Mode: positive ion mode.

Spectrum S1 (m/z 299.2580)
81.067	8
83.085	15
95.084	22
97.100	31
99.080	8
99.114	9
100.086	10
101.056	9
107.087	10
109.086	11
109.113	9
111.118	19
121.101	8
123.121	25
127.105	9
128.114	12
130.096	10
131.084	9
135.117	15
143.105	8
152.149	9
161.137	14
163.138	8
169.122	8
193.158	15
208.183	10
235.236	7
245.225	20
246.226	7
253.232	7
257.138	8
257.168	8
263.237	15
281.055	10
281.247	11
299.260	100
Losses from the precursor: H2O to 281.247, 2 H2O to 263.237, 3 H2O to 245.225. Fragments: 263.237 C18H31O+, 245.225 C18H29+, 111.118 C8H15+, 97.100 C7H13+, 95.084 C7H11+, 83.085 C6H11+. Ion formula C18H35O3+; adduct and structure open. tR 289 s.

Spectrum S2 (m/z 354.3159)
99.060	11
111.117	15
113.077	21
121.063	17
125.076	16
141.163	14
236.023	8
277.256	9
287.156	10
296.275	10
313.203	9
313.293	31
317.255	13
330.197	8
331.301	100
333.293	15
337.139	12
Low-mass fragments fit 141.163 C10H21+, 111.117 C8H15+. Formula: undetermined. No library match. tR 291 s.

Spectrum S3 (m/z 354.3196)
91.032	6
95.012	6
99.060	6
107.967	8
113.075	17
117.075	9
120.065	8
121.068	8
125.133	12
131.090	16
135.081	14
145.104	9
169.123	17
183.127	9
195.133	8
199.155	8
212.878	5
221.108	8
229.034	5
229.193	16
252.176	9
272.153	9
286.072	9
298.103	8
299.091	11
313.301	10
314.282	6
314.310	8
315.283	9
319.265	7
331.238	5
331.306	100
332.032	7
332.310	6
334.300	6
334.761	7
Low-mass fragments fit 125.133 C9H17+, 120.065 C4H10NO3+. Formula: undetermined. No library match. tR 294 s.

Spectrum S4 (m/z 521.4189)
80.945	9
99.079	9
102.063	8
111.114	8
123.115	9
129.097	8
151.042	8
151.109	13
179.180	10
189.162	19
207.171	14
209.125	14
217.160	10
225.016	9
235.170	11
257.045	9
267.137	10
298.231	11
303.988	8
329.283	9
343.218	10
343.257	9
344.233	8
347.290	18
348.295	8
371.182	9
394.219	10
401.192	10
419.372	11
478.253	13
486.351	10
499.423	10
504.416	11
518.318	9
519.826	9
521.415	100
Tentative composition C32H57O5+. A better scan would help confirm this. tR 296 s.

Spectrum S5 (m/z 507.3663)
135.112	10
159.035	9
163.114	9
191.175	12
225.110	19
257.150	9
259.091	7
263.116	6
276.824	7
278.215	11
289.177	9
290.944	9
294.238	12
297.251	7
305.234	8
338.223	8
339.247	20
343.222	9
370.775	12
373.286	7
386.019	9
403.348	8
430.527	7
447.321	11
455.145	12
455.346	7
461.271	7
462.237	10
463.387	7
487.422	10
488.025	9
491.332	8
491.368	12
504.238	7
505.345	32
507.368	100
Tentative composition C30H51O6+. A better scan would help confirm this. tR 297 s.

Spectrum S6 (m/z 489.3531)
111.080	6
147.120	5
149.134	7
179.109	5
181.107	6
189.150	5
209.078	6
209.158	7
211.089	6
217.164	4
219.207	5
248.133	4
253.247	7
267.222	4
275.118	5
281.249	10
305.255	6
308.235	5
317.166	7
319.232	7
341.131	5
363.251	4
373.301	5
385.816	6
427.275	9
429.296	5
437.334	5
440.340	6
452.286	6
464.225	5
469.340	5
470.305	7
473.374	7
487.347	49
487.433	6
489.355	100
Tentative composition C30H49O5+. A better scan would help confirm this. tR 303 s.

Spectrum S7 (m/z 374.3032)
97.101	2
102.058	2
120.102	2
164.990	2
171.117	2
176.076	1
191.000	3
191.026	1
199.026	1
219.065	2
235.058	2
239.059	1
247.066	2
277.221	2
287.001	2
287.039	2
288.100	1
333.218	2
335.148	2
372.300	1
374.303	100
Ion formula C22H41NNaO2+; adduct and structure open. Another ion of the same compound would help confirm this. tR 305 s.

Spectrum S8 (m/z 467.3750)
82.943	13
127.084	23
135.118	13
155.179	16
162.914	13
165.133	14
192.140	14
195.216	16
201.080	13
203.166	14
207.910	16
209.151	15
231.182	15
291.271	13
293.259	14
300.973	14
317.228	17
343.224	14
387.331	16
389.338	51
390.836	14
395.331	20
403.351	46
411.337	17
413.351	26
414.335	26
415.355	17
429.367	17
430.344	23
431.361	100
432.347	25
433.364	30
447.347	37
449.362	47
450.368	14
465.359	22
Losses from the precursor: H2O to 449.362. Tentative composition C28H51O5+. A better scan would help confirm this. Much of the strong signal is not assigned to this ion. tR 306 s.

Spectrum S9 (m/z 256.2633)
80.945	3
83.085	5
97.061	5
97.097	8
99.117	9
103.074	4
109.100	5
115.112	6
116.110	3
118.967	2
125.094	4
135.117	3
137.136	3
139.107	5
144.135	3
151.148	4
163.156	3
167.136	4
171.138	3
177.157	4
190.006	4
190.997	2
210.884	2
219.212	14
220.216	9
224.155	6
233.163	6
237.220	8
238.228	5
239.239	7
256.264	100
Fragments: 115.112 C7H15O+, 99.117 C7H15+. Tentative composition C16H34NO+. tR 308 s.

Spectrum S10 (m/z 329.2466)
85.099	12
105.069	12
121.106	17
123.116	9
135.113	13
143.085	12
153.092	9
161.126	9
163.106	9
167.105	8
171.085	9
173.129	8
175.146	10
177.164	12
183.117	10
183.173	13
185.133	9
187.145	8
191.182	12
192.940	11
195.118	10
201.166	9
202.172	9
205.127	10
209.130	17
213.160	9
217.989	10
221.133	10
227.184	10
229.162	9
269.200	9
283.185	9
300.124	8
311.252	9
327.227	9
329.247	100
Tentative composition C22H33O2+. A better scan would help confirm this. tR 309 s.

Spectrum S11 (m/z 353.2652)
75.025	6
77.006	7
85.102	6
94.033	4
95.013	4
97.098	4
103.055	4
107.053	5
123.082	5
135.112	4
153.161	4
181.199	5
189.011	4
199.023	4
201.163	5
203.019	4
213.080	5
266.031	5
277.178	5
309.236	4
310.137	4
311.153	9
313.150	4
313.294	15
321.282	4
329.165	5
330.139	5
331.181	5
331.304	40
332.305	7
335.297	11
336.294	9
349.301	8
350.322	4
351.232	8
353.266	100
Tentative composition C19H38NaO4+. Another ion of the same compound would help confirm this. tR 311 s.

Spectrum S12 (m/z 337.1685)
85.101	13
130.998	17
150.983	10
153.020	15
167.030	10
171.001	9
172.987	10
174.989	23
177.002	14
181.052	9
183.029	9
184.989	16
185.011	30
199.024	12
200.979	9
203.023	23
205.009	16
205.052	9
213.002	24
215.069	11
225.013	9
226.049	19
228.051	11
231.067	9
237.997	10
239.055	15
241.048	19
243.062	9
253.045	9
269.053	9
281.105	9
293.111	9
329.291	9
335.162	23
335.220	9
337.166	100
Losses from the precursor: C4H8 to 281.105. Low-mass fragments fit 85.101 C6H13+. Formula: undetermined. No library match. tR 314 s.

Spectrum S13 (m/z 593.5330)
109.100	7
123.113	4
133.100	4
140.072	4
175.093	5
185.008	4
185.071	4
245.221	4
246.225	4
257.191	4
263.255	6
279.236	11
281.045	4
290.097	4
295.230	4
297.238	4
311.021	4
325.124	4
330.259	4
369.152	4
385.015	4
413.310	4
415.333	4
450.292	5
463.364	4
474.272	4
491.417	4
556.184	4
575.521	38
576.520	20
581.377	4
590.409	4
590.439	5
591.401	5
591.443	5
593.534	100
Losses from the precursor: H2O to 575.521. Low-mass fragments fit 140.072 C7H10NO2+. Formula: undetermined. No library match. tR 315 s.

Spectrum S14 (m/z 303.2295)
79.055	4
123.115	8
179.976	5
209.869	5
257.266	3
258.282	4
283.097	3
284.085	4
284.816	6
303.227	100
Ion formula C18H32NaO2+; adduct and structure open. Another ion of the same compound would help confirm this. tR 315 s.

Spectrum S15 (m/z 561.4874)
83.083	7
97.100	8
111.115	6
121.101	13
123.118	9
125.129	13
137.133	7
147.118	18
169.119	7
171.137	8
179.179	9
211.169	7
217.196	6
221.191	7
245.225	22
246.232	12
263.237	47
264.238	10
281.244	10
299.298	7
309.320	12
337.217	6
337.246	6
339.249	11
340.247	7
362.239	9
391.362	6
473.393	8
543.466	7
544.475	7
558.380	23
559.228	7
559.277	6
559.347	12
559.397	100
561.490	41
Peaks explained: 263.237 C18H31O+, 245.225 C18H29+. Tentative composition C36H65O4+. tR 315 s.

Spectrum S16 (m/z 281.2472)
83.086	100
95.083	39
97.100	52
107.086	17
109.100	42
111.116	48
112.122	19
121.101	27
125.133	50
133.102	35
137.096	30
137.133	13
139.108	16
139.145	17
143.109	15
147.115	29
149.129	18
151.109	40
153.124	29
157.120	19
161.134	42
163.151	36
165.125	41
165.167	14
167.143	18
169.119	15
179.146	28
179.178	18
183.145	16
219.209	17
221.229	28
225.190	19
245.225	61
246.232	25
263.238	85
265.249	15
Losses from the precursor: 2 H2O to 245.225. Fragments: 263.238 C18H31O+, 245.225 C18H29+, 125.133 C9H17+, 111.116 C8H15+, 97.100 C7H13+, 83.086 C6H11+. Tentatively the lipid FA 18:2 (C18H32O2, [M+H]+). tR 316 s.

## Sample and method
Sample origin: Homo sapiens
MS platform: maXis
Dataset: DrugMetabolism
Tags: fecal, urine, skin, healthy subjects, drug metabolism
